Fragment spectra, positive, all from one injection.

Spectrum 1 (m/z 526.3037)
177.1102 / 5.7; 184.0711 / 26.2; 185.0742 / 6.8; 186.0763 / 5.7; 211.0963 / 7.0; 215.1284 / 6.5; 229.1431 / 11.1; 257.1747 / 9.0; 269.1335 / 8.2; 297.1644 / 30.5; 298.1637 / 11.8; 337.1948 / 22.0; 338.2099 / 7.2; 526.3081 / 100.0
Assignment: No annotation. Retention 376 s.

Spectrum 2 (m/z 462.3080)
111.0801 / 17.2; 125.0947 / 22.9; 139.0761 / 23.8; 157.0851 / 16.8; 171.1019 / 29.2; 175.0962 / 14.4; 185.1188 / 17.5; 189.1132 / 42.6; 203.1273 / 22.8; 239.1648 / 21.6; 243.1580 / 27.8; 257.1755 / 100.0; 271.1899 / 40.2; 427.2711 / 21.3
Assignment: Ion formula probably C23H44NO8+. The call may need more than this one scan. (p = 0.57). Retention 385 s.
Assigned peaks: m/z 111.0801 C7H11O+; m/z 125.0947 C8H13O+; m/z 157.0851 C8H13O3+; m/z 171.1019 C9H15O3+; m/z 175.0962 C8H15O4+; m/z 185.1188 C13H15N+•; m/z 189.1132 C12H15NO+•; m/z 203.1273 C10H19O4+; m/z 239.1648 C14H23O3+; m/z 243.1580 C13H23O4+; m/z 257.1755 C14H25O4+; m/z 271.1899 C15H27O4+

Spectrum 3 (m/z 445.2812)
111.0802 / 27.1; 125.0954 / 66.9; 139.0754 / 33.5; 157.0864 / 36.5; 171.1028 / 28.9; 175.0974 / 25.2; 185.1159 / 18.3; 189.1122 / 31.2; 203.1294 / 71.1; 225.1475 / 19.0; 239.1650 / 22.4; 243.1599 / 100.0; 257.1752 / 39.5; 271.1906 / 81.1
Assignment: Formula candidates: C22H42N2O5P+ (100% of fragment height); C24H37N4O4+ (94% of fragment height). Retention 387 s.

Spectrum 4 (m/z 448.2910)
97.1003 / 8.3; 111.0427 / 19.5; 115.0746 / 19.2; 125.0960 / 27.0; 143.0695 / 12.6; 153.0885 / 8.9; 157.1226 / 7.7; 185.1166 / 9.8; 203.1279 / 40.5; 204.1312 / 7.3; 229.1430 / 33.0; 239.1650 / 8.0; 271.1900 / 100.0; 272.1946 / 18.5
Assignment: By mass alone: 157.1226 C9H17O2+, 97.1003 C7H13+. Retention 404 s.

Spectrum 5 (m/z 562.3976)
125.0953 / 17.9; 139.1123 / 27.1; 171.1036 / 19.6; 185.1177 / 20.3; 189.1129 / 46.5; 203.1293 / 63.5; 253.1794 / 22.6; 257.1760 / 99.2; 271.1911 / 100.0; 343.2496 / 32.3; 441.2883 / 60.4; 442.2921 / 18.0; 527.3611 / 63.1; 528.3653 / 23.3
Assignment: Neutral losses: H2O + NH3 to 527.3611. By mass alone: 139.1123 C9H15O+. Retention 413 s.

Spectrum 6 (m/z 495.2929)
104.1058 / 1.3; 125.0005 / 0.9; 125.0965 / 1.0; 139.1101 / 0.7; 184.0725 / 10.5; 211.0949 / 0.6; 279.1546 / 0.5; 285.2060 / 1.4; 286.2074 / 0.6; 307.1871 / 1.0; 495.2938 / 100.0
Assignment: By mass alone: 125.0965 C8H13O+, 104.1058 C5H14NO+. Retention 417 s.

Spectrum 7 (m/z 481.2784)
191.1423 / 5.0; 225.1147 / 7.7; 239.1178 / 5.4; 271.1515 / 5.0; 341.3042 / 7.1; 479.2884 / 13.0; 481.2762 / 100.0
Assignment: The ion is C24H42NaO8+. Another ion of the same compound would help confirm this. Retention 435 s.

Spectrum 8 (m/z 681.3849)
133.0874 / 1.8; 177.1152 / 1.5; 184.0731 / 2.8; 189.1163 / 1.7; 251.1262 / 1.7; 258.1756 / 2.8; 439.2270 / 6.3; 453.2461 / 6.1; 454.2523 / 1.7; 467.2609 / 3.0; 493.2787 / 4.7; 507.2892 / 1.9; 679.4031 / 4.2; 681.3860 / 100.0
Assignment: No annotation. Retention 439 s.

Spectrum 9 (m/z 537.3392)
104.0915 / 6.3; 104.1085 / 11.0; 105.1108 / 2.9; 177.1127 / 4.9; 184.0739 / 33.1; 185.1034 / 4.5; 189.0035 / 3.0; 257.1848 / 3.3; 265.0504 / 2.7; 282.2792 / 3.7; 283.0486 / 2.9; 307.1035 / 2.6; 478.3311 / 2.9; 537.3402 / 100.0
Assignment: Unknown. Retention 461 s.

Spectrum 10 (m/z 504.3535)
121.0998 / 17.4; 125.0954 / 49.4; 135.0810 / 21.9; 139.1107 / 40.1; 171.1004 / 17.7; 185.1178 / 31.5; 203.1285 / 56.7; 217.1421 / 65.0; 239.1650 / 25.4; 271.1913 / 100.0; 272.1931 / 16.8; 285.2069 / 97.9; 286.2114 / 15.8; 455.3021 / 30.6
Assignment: By mass alone: 135.0810 C9H11O+. Retention 464 s.

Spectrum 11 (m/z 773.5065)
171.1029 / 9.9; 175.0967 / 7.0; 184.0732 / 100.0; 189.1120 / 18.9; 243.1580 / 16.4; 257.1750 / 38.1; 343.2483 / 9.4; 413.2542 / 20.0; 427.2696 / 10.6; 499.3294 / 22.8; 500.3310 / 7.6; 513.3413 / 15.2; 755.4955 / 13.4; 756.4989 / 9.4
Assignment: Neutral losses: H2O to 755.4955. Retention 466 s.

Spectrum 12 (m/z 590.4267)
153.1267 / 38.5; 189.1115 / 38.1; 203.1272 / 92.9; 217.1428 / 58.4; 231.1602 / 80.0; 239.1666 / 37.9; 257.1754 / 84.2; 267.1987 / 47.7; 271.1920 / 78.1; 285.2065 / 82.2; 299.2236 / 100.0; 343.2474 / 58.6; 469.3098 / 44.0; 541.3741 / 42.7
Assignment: No annotation. Retention 473 s.

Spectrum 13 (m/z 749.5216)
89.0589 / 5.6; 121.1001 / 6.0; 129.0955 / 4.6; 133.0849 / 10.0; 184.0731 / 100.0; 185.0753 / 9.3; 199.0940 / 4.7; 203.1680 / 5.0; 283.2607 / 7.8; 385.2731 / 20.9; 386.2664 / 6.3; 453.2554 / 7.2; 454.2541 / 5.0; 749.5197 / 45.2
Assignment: Likely the lipid SM 37:7;O3 (C42H73N2O7P, [M+H]+). (p = 0.72). Retention 584 s.
Assigned peaks: m/z 121.1001 C9H13+; m/z 184.0731 C5H15NO4P+; m/z 283.2607 C18H35O2+; m/z 749.5197 C42H74N2O7P+ (precursor)

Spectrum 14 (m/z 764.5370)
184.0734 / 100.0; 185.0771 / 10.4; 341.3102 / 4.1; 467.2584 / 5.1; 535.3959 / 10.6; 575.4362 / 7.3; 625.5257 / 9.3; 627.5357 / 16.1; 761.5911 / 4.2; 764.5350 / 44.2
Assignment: Tentatively the lipid PC 32:1;O2 (C40H78NO10P, [M+H]+). This scan alone may not settle the call. (p = 0.69). Retention 592 s.
Assigned peaks: m/z 184.0734 C5H15NO4P+; m/z 764.5350 C40H79NO10P+ (precursor)

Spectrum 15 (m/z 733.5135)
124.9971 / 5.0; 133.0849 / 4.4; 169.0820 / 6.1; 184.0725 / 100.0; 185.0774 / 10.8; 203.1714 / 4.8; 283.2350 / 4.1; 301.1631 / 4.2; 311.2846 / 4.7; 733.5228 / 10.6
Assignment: Formula candidates: C38H74N2O9P+ (86% of fragment height). Retention 621 s.

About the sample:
Organism or sample type: Homo sapiens
Instrument: maXis
Material: plasma
Data set: S aureus infection biomarkers
Accession: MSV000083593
